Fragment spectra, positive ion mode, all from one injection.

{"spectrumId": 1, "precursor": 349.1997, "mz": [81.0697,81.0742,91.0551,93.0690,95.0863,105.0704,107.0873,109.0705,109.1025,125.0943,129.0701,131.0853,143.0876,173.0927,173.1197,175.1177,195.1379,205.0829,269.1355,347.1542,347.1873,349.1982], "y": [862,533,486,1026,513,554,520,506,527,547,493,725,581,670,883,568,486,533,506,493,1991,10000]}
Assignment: Low-mass fragments fit 173.0927 C7H13N2O3+, 131.0853 C10H11+, 129.0701 C10H9+, 105.0704 C8H9+, 95.0863 C7H11+, 81.0697 C6H9+. Retention time: 7.8 min.

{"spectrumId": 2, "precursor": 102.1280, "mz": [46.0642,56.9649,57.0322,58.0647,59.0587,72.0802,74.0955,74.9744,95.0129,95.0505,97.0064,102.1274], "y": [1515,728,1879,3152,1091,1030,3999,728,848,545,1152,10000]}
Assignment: Ion formula C6H16N+; adduct and structure open. This scan alone may not settle the call. Retention time: 7.8 min.

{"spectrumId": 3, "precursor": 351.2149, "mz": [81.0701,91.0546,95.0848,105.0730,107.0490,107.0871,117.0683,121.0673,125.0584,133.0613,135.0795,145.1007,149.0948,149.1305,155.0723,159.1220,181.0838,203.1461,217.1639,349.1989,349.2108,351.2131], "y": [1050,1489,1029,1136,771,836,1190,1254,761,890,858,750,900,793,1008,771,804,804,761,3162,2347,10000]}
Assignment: Low-mass fragments fit 145.1007 C11H13+, 91.0546 C7H7+, 81.0701 C6H9+. Possible markers: 91.0546 (benzyl or tropylium). Retention time: 7.9 min.

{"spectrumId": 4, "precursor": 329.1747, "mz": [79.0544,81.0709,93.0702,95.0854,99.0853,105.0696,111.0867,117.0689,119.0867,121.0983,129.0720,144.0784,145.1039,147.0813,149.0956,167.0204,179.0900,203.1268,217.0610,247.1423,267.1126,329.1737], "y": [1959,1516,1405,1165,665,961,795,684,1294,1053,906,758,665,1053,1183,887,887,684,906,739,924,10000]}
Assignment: Ion formula C20H25O4+; adduct and structure open. Retention time: 7.9 min.

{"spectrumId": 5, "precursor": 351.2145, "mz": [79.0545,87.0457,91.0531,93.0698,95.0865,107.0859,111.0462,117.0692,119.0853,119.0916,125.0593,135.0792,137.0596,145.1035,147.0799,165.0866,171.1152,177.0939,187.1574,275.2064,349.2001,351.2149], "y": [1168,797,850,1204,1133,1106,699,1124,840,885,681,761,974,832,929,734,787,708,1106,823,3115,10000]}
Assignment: Ion formula probably C18H32NaO5+. This spectrum alone may not be enough to confirm it. Retention time: 7.9 min.

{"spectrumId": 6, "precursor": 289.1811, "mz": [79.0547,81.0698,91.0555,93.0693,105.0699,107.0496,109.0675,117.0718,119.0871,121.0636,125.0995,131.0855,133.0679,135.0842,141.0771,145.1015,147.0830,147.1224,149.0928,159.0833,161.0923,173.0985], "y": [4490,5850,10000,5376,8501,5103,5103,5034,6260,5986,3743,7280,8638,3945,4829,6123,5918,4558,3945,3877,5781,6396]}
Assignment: Ion formula C18H25O3+; adduct and structure open. This scan alone may not settle the call. Retention time: 7.9 min.

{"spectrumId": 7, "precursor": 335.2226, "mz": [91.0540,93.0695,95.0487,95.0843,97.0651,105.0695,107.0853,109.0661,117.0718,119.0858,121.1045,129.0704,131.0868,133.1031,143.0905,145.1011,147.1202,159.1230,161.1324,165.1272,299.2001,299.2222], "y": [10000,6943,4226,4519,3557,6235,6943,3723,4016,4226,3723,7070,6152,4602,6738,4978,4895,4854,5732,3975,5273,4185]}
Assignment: Likely formula C20H30O4 ([M+H]+, ion C20H31O4+). Retention time: 7.9 min.

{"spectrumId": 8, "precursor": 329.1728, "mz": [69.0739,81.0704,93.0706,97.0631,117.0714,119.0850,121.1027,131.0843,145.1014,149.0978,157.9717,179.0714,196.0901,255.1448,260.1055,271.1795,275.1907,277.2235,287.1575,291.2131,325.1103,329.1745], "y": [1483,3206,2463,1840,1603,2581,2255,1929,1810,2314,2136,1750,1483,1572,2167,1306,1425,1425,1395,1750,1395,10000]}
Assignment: Ion formula probably C18H26NaO4+. Retention time: 7.9 min.

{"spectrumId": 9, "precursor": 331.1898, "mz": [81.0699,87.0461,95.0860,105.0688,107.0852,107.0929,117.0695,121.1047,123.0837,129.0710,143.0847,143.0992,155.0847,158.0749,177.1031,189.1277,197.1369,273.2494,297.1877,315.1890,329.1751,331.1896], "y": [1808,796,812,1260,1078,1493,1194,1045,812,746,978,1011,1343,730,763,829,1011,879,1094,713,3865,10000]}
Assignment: Ion formula C20H27O4+; adduct and structure open. Retention time: 7.9 min.

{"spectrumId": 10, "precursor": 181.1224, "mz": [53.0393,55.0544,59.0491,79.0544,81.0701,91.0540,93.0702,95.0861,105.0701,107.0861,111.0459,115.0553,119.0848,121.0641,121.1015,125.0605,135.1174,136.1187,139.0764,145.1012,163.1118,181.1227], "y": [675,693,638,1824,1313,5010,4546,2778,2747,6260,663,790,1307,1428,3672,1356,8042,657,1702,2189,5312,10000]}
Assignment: Likely Dihydroactinidiolide, CC1(C)CCCC2(C)OC(=O)C=C12 or a close isomer (C11H16O2, [M+H]+). Confidence 0.75. Retention time: 8.0 min.
Assigned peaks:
  53.0393: C4H5+
  55.0544: C4H7+
  59.0491: C3H7O+
  79.0544: C6H7+
  81.0701: C6H9+
  91.0540: C7H7+ loss of C4H10O2
  93.0702: C7H9+ loss of C4H8O2
  95.0861: C7H11+ loss of C4H6O2
  105.0701: C8H9+ loss of C3H8O2
  107.0861: C8H11+ loss of C3H6O2
  115.0553: C9H7+ loss of C2H10O2
  119.0848: C9H11+ loss of C2H6O2
  121.0641: C8H9O+ loss of C3H8O
  121.1015: C9H13+ loss of C2H4O2
  125.0605: C7H9O2+ loss of C4H8
  135.1174: C10H15+ loss of CH2O2
  139.0764: C8H11O2+ loss of C3H6
  145.1012: C11H13+ loss of 2 H2O
  163.1118: C11H15O+ loss of H2O
  181.1227: precursor
Structure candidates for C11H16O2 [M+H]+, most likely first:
  Dihydroactinidiolide, CC1(C)CCCC2(C)OC(=O)C=C12 0.40
  other 0.60

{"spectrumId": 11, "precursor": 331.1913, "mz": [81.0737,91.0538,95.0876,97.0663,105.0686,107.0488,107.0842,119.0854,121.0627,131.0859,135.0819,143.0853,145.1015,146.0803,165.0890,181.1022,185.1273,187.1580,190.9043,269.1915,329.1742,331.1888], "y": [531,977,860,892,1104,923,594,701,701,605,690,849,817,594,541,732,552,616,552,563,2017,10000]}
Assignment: Ion formula C20H27O4+; adduct and structure open. Retention time: 8.0 min.

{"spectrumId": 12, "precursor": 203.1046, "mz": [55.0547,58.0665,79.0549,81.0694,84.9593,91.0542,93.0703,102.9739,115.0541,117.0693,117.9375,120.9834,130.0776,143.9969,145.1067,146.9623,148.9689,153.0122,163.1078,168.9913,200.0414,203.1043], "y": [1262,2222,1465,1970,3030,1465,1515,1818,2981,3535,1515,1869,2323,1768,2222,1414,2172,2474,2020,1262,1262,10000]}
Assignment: Ion formula C11H16NaO2+; adduct and structure open. Another ion of the same compound would help confirm this. Retention time: 8.0 min.

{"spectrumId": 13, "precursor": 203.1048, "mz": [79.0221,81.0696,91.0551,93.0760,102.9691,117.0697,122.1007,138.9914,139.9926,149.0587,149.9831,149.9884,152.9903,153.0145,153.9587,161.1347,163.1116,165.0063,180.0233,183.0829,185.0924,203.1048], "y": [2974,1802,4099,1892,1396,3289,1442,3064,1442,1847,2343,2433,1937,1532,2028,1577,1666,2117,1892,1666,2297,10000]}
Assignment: Ion formula C11H16NaO2+; adduct and structure open. Another ion of the same compound would help confirm this. Much of the strong signal is not assigned to this ion. Retention time: 8.0 min.

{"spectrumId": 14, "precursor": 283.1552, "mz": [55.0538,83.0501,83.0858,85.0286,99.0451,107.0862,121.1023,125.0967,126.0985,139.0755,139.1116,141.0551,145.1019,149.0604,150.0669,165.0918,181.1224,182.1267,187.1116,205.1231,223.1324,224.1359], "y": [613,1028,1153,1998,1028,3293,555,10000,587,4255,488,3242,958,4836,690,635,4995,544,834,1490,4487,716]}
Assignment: Likely formula C15H22O5 ([M+H]+, ion C15H23O5+). Confidence 0.87. Retention time: 8.0 min.
Assigned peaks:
  55.0538: C4H7+
  83.0501: C5H7O+
  83.0858: C6H11+
  85.0286: C4H5O2+
  99.0451: C5H7O2+
  107.0862: C8H11+
  125.0967: C8H13O+
  139.0755: C8H11O2+
  139.1116: C9H15O+
  141.0551: C7H9O3+
  145.1019: C11H13+
  149.0604: C9H9O2+
  165.0918: C10H13O2+
  181.1224: C11H17O2+
  187.1116: C13H15O+ loss of C2H8O4
  205.1231: C13H17O2+ loss of C2H6O3
  223.1324: C13H19O3+ loss of C2H4O2

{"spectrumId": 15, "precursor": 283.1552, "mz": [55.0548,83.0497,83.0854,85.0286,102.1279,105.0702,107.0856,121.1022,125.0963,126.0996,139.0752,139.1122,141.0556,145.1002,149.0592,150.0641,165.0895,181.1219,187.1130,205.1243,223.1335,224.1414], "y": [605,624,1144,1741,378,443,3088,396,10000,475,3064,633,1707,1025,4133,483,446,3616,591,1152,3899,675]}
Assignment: Likely formula C15H22O5 ([M+H]+, ion C15H23O5+). Confidence 0.88. Retention time: 8.0 min.
Assigned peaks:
  55.0548: C4H7+
  83.0497: C5H7O+
  83.0854: C6H11+
  85.0286: C4H5O2+
  105.0702: C8H9+
  107.0856: C8H11+
  125.0963: C8H13O+
  139.0752: C8H11O2+
  139.1122: C9H15O+
  141.0556: C7H9O3+
  149.0592: C9H9O2+
  181.1219: C11H17O2+
  223.1335: C13H19O3+ loss of C2H4O2

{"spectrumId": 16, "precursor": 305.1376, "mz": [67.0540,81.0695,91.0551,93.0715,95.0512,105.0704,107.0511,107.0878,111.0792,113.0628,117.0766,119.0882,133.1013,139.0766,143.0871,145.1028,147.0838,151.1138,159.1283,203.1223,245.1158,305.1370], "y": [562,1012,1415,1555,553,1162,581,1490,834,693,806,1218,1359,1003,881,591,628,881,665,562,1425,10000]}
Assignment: Ion formula probably C17H21O5+. This scan alone may not settle the call. Retention time: 8.0 min.

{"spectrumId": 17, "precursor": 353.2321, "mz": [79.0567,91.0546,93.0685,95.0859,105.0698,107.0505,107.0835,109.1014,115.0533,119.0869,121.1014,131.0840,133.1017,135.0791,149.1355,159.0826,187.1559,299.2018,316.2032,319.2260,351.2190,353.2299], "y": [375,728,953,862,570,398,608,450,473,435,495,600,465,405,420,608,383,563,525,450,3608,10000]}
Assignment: Losses from the precursor: 3 H2O to 299.2018. Low-mass fragments fit 133.1017 C10H13+, 121.1014 C9H13+, 109.1014 C8H13+, 105.0698 C8H9+, 95.0859 C7H11+, 91.0546 C7H7+. Possible markers: 91.0546 (benzyl or tropylium). Retention time: 8.1 min.

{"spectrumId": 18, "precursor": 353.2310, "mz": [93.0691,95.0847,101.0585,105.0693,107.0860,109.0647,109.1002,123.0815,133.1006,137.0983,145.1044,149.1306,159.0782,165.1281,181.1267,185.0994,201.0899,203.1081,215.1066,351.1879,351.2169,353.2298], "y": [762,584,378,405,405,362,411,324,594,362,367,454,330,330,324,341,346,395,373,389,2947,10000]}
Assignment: Low-mass fragments fit 109.0647 C7H9O+, 107.0860 C8H11+, 105.0693 C8H9+. Retention time: 8.1 min.

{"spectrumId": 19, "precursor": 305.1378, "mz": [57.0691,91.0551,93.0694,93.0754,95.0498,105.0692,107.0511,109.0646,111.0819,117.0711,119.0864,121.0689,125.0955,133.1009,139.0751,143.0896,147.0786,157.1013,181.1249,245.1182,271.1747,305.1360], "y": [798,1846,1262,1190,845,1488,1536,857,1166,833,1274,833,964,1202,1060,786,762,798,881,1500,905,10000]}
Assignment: Low-mass fragments fit 157.1013 C12H13+, 133.1009 C10H13+, 109.0646 C7H9O+, 95.0498 C6H7O+, 93.0694 C7H9+. Retention time: 8.1 min.

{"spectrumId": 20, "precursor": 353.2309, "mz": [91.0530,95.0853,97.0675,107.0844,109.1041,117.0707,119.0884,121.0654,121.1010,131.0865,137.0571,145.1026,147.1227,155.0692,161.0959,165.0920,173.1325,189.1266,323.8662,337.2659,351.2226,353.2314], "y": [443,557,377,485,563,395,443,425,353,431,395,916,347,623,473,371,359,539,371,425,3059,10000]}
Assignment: Ion formula probably C20H33O5+. This scan alone may not settle the call. Retention time: 8.1 min.

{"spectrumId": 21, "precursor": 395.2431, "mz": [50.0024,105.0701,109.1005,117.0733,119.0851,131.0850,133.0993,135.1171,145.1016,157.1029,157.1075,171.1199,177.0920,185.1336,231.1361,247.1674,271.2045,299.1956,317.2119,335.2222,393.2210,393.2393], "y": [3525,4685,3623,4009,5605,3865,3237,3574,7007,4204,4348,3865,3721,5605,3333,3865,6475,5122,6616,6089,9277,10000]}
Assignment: Likely formula C22H34O6 ([M+H]+, ion C22H35O6+). Retention time: 8.1 min.

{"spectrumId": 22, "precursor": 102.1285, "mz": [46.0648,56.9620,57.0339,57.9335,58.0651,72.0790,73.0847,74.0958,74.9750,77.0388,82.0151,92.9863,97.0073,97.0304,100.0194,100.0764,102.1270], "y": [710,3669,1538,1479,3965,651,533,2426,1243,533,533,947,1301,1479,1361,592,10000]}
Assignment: Low-mass fragments fit 74.0958 C4H12N+, 58.0651 C3H8N+, 46.0648 C2H8N+. Retention time: 8.1 min.

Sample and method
Sample origin: Dictyotales
Mass spectrometer: UHPLC-ESI-MS qTof
Preparation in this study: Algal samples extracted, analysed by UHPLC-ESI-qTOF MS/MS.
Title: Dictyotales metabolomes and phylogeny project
Tags: Dictyotales, Biogeography, Chemotaxonomy, Phylogeny
Accession: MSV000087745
